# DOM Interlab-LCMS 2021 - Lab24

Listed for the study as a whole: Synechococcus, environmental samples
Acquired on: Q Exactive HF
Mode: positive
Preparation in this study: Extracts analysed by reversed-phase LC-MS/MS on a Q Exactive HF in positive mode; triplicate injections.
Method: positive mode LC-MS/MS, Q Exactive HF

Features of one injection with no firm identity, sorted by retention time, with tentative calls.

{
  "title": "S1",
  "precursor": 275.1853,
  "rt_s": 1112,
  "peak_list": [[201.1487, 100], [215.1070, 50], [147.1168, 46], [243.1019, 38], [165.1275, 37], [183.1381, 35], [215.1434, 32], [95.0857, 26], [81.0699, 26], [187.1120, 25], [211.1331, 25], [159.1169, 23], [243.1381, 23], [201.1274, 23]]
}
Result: C14H27O5+; most likely C14H26O5 as [M+H]+. No structure assigned.
Assigned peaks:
  81.0699 C6H9+
  95.0857 C7H11+
  147.1168 C11H15+
  159.1169 C12H15+
  165.1275 C11H17O+
  183.1381 C11H19O2+ loss of C3H8O3
  187.1120 C13H15O+ loss of CH12O4
  201.1487 C11H21O3+ loss of C3H6O2
  211.1331 C12H19O3+ loss of C2H8O2

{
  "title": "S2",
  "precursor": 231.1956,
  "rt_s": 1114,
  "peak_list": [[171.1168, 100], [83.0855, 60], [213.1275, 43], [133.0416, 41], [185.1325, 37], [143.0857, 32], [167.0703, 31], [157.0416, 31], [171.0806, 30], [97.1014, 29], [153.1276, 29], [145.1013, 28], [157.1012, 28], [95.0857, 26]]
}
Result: C13H27O3+; most likely C13H26O3 as [M+H]+. No structure assigned.

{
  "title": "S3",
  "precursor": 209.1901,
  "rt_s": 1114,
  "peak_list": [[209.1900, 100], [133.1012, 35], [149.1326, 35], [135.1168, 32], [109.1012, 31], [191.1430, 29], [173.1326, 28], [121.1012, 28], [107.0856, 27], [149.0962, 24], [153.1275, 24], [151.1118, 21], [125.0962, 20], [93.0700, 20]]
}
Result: C14H25O+; most likely C14H24O as [M+H]+. No structure assigned.
Assigned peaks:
  93.0700 C7H9+
  107.0856 C8H11+
  109.1012 C8H13+
  121.1012 C9H13+ loss of C5H12O
  125.0962 C8H13O+ loss of C6H12
  135.1168 C10H15+ loss of C4H10O
  149.1326 C11H17+ loss of C3H8O
  151.1118 C10H15O+ loss of C4H10
  153.1275 C10H17O+ loss of C4H8
  209.1900 C14H25O+ (precursor)

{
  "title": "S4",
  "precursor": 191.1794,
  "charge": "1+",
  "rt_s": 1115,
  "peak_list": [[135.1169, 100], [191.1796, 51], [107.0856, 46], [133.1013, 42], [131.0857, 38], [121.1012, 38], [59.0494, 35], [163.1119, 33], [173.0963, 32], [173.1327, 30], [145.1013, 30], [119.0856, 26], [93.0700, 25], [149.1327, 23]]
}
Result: Composition C14H23+; not identified further. A better scan would help confirm this.
Assigned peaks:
  93.0700 C7H9+ loss of C7H14
  107.0856 C8H11+ loss of C6H12
  119.0856 C9H11+ loss of C5H12
  121.1012 C9H13+ loss of C5H10
  133.1013 C10H13+ loss of C4H10
  135.1169 C10H15+ loss of C4H8
  149.1327 C11H17+ loss of C3H6
  191.1796 C14H23+ (precursor)

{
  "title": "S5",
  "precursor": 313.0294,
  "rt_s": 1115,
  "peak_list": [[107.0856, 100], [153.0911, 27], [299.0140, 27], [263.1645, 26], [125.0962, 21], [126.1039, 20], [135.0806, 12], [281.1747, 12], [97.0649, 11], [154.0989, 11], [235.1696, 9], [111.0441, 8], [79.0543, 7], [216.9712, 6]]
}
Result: Candidate ion formulas, none certain: C11H14BrN4O2+ 0.36. Small ions: 111.0441 C6H7O2+, 107.0856 C8H11+, 97.0649 C6H9O+, 79.0543 C6H7+.

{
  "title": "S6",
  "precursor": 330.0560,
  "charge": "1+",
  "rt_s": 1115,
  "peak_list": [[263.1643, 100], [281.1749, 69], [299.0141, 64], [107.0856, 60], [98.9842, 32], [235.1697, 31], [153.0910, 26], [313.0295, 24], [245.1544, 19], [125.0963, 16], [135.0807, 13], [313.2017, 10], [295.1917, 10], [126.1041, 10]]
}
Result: Precursor loses NH3 to 313.0295, CH5N to 299.0141. Small ions: 125.0963 C8H13O+, 107.0856 C8H11+.

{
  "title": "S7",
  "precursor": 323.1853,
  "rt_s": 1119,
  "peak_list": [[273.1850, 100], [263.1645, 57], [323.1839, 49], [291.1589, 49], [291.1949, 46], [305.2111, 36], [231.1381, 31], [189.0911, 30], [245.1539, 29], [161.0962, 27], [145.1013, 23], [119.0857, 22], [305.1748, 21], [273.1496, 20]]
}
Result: Composition C18H27O5+; not identified further.
Assigned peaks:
  119.0857 C9H11+
  145.1013 C11H13+
  161.0962 C11H13O+
  189.0911 C12H13O2+
  231.1381 C15H19O2+ loss of C3H8O3
  245.1539 C16H21O2+ loss of C2H6O3
  263.1645 C16H23O3+ loss of C2H4O2
  273.1496 C17H21O3+ loss of CH6O2
  291.1589 C17H23O4+ loss of CH4O
  305.1748 C18H25O4+ loss of H2O
  323.1839 C18H27O5+ (precursor)

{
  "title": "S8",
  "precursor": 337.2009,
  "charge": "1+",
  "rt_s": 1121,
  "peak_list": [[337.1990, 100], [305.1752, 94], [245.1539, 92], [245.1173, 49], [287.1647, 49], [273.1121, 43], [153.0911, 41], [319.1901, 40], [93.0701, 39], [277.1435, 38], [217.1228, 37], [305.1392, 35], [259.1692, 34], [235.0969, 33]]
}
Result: Candidate ion formulas, none certain: C19H29O5+ 0.90. Top candidate: [M+H]+ of C19H28O5. Assuming C19H29O5+: peaks explained: 319.1901 C19H27O4+, 305.1752 C18H25O4+, 287.1647 C18H23O3+, 277.1435 C16H21O4+, 259.1692 C17H23O2+, 245.1539 C16H21O2+, 235.0969 C13H15O4+, 217.1228 C14H17O2+, 153.0911 C9H13O2+, 93.0701 C7H9+. Precursor loses H2O to 319.1901, CH4O to 305.1752.

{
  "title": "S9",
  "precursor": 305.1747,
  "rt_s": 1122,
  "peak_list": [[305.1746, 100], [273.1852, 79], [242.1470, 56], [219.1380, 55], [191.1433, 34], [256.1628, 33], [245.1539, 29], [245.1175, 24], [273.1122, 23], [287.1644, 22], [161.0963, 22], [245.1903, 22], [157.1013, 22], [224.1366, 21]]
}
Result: Composition C18H25O4+; not identified further.
Assigned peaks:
  157.1013 C12H13+
  161.0963 C11H13O+
  191.1433 C13H19O+
  219.1380 C14H19O2+ loss of C4H6O2
  245.1175 C15H17O3+ loss of C3H8O
  245.1539 C16H21O2+ loss of C2H4O2
  287.1644 C18H23O3+ loss of H2O
  305.1746 C18H25O4+ (precursor)

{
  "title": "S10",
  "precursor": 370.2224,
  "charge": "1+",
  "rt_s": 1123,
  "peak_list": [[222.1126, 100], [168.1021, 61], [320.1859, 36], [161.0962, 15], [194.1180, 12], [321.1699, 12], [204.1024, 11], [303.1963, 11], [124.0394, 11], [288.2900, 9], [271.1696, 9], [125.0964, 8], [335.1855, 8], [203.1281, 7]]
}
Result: Ion formula probably C19H32NO6+.
Assigned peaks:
  124.0394 C6H6NO2+
  125.0964 C8H13O+
  161.0962 C11H13O+
  168.1021 C9H14NO2+
  194.1180 C11H16NO2+
  203.1281 C10H19O4+
  222.1126 C12H16NO3+
  271.1696 C18H23O2+ loss of CH9NO4
  320.1859 C18H26NO4+ loss of CH6O2
  321.1699 C18H25O5+ loss of CH7NO
  335.1855 C19H27O5+ loss of H2O + NH3

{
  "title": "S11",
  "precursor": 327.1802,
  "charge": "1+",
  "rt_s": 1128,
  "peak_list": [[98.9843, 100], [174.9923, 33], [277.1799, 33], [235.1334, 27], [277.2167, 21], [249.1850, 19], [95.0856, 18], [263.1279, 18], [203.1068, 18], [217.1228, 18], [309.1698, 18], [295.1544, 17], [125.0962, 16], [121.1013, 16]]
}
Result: Precursor loses H2O to 309.1698, CH4O to 295.1544. Small ions: 125.0962 C8H13O+, 121.1013 C9H13+, 95.0856 C7H11+.

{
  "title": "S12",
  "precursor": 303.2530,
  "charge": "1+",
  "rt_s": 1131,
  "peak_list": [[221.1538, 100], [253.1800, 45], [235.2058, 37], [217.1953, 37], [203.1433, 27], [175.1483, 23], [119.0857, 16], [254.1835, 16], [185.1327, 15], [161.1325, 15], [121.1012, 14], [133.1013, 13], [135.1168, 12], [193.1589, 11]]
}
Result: C17H35O4+; most likely C17H34O4 as [M+H]+. No structure assigned. Much of the strong signal is not assigned to this ion.

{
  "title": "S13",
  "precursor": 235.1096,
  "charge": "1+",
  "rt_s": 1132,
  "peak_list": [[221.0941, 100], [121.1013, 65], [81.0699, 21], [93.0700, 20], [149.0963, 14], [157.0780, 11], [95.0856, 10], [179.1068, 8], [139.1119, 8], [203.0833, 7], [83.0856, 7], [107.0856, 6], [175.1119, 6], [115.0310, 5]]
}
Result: Ion formula probably C11H20ClO3+.
Possible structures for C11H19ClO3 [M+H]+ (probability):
  methyl 10-chloro-9-oxodecanoate, COC(=O)CCCCCCCC(=O)CCl (0.06)
  methyl 10-chloro-10-oxodecanoate, COC(=O)CCCCCCCCC(=O)Cl (0.06)
  something else (0.88)
Assigned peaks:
  81.0699 C6H9+
  83.0856 C6H11+
  93.0700 C7H9+
  95.0856 C7H11+
  107.0856 C8H11+
  115.0310 C6H8Cl+
  121.1013 C9H13+
  139.1119 C9H15O+ loss of C2H5ClO2
  149.0963 C10H13O+ loss of CH7ClO2
  157.0780 C9H14Cl+ loss of C2H6O3
  203.0833 C10H16ClO2+ loss of CH4O
  221.0941 C10H18ClO3+ loss of CH2

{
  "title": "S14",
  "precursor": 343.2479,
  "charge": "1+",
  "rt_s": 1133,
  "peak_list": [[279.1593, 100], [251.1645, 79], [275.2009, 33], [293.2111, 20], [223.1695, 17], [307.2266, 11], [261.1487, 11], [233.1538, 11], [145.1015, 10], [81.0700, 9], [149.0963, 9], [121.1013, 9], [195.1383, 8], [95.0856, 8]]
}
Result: C19H35O5+; most likely C19H34O5 as [M+H]+. No structure assigned. Much of the strong signal is not assigned to this ion.

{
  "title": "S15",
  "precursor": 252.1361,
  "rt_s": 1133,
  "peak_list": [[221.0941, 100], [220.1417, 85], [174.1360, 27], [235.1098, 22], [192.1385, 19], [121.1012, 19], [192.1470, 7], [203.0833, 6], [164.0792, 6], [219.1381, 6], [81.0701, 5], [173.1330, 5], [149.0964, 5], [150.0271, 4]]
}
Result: Precursor loses NH3 to 235.1098, CH5N to 221.0941. Small ions: 121.1012 C9H13+.

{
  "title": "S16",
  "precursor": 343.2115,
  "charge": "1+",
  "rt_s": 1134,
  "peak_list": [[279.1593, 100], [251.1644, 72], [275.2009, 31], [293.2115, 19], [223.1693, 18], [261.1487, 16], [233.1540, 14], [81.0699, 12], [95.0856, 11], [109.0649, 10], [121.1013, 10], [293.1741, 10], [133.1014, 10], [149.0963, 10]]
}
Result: C18H31O6+; most likely C18H30O6 as [M+H]+. No structure assigned.
Assigned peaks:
  81.0699 C6H9+
  95.0856 C7H11+
  109.0649 C7H9O+
  121.1013 C9H13+
  133.1014 C10H13+
  149.0963 C10H13O+
  223.1693 C14H23O2+
  233.1540 C15H21O2+
  251.1644 C15H23O3+ loss of C3H8O3
  261.1487 C16H21O3+ loss of C2H10O3
  279.1593 C16H23O4+ loss of C2H8O2
  293.1741 C17H25O4+ loss of CH6O2

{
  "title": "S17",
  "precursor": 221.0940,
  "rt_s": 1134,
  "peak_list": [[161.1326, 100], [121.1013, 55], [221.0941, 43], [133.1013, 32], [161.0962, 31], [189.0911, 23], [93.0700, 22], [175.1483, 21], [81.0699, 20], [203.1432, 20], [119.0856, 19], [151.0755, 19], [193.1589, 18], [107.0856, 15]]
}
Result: Composition C11H18KO2+; not identified further. This ion alone may not settle the call.

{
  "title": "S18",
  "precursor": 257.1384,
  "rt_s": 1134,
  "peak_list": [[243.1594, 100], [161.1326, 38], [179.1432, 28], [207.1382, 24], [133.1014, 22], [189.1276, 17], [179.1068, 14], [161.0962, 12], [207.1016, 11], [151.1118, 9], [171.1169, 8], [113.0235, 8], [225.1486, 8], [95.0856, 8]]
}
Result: Composition C13H21O5+; not identified further. This ion alone may not settle the call.

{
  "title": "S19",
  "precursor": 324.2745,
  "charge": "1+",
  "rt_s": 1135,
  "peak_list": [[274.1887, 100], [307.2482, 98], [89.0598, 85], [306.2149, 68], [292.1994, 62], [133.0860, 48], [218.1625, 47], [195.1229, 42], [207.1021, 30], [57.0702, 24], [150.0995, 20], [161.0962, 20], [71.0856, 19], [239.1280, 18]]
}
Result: C16H38NO5+; most likely C16H34O5 as [M+NH4]+. No structure assigned. Much of the strong signal is not assigned to this ion.

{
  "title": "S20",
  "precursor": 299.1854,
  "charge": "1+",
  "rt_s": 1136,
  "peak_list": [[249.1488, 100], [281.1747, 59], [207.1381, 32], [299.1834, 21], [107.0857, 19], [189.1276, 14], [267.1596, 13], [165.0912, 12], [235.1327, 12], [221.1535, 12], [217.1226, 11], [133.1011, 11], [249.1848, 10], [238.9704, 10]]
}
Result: Composition C16H27O5+; not identified further. A better scan would help confirm this.
Assigned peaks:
  107.0857 C8H11+
  133.1011 C10H13+
  165.0912 C10H13O2+
  189.1276 C13H17O+
  207.1381 C13H19O2+ loss of C3H8O3
  217.1226 C14H17O2+ loss of C2H10O3
  221.1535 C14H21O2+ loss of C2H6O3
  235.1327 C14H19O3+ loss of C2H8O2
  249.1488 C15H21O3+ loss of CH6O2
  267.1596 C15H23O4+ loss of CH4O
  281.1747 C16H25O4+ loss of H2O
  299.1834 C16H27O5+ (precursor)

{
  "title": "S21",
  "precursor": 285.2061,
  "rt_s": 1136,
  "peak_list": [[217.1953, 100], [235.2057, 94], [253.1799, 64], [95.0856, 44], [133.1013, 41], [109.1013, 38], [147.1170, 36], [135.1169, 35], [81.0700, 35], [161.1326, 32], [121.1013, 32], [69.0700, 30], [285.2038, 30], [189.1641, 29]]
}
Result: Composition C16H29O4+; not identified further.
Assigned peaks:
  69.0700 C5H9+
  81.0700 C6H9+
  95.0856 C7H11+
  109.1013 C8H13+
  121.1013 C9H13+
  133.1013 C10H13+
  135.1169 C10H15+
  147.1170 C11H15+
  189.1641 C14H21+ loss of C2H8O4
  253.1799 C15H25O3+ loss of CH4O
  285.2038 C16H29O4+ (precursor)

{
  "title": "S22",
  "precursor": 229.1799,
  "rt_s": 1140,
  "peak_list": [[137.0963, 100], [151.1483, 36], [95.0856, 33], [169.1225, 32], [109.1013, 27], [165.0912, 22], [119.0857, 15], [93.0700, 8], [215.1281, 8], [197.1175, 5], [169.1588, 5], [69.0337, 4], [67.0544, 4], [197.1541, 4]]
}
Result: C13H25O3+; most likely C13H24O3 as [M+H]+. No structure assigned.
Assigned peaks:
  69.0337 C4H5O+
  93.0700 C7H9+
  95.0856 C7H11+
  109.1013 C8H13+
  119.0857 C9H11+
  151.1483 C11H19+ loss of C2H6O3
  169.1225 C10H17O2+ loss of C3H8O
  169.1588 C11H21O+ loss of C2H4O2

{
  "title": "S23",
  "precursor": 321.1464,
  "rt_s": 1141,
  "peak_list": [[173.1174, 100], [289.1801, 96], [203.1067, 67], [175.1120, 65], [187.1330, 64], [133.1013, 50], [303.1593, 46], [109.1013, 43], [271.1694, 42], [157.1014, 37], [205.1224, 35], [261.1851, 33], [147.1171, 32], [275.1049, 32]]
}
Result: Ion formula probably C16H26KO4+. This ion alone may not settle the call.
Assigned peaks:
  109.1013 C8H13+
  133.1013 C10H13+
  147.1171 C11H15+
  157.1014 C12H13+
  173.1174 C9H17O3+
  175.1120 C12H15O+
  187.1330 C10H19O3+
  203.1067 C13H15O2+
  205.1224 C13H17O2+
  275.1049 C14H20KO3+ loss of C2H6O

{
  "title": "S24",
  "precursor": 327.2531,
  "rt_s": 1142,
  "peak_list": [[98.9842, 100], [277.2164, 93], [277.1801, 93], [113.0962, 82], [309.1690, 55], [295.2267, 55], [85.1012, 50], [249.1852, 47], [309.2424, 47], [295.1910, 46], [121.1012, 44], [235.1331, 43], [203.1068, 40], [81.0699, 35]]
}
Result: C19H35O4+; most likely C19H34O4 as [M+H]+. No structure assigned.
Assigned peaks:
  81.0699 C6H9+
  85.1012 C6H13+
  113.0962 C7H13O+
  121.1012 C9H13+
  249.1852 C16H25O2+ loss of C3H10O2
  277.2164 C18H29O2+ loss of CH6O2
  295.2267 C18H31O3+ loss of CH4O
  309.2424 C19H33O3+ loss of H2O

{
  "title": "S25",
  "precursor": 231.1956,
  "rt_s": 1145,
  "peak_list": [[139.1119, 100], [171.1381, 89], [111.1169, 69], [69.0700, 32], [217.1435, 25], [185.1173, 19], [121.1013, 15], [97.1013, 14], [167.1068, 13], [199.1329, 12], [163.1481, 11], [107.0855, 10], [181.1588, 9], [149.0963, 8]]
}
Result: C13H27O3+; most likely C13H26O3 as [M+H]+. No structure assigned.
Assigned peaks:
  69.0700 C5H9+
  97.1013 C7H13+
  107.0855 C8H11+
  111.1169 C8H15+
  121.1013 C9H13+
  163.1481 C12H19+ loss of CH8O3
  171.1381 C10H19O2+ loss of C3H8O
  181.1588 C12H21O+ loss of CH6O2

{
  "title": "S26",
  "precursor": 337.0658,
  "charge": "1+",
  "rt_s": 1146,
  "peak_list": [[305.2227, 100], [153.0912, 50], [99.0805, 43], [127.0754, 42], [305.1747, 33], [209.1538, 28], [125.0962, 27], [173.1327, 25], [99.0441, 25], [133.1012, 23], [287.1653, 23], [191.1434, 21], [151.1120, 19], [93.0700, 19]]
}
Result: Small ions: 133.1012 C10H13+, 127.0754 C7H11O2+, 125.0962 C8H13O+, 99.0805 C6H11O+, 99.0441 C5H7O2+, 93.0700 C7H9+.

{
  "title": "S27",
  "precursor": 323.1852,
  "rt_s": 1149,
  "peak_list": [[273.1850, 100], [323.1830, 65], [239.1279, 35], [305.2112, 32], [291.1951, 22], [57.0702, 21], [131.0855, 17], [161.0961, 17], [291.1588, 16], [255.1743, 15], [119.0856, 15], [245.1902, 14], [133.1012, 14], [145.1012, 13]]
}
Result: Precursor loses CH4O to 291.1588. Small ions: 145.1012 C11H13+, 133.1012 C10H13+, 131.0855 C10H11+, 119.0856 C9H11+, 57.0702 C4H9+.

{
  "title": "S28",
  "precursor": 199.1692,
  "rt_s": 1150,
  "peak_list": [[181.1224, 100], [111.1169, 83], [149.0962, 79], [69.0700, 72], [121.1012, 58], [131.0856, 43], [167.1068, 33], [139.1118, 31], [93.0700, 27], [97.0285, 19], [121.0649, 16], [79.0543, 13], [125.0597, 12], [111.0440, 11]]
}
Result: C12H23O2+; most likely C12H22O2 as [M+H]+. No structure assigned.

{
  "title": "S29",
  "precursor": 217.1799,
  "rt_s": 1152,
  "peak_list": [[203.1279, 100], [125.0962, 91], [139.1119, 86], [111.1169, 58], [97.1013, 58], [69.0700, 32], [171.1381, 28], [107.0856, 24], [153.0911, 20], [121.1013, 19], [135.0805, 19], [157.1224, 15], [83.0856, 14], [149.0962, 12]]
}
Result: C12H25O3+; most likely C12H24O3 as [M+H]+. No structure assigned.
Assigned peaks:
  69.0700 C5H9+
  83.0856 C6H11+
  97.1013 C7H13+
  107.0856 C8H11+
  111.1169 C8H15+
  121.1013 C9H13+ loss of C3H12O3
  139.1119 C9H15O+ loss of C3H10O2
  157.1224 C9H17O2+ loss of C3H8O
  171.1381 C10H19O2+ loss of C2H6O
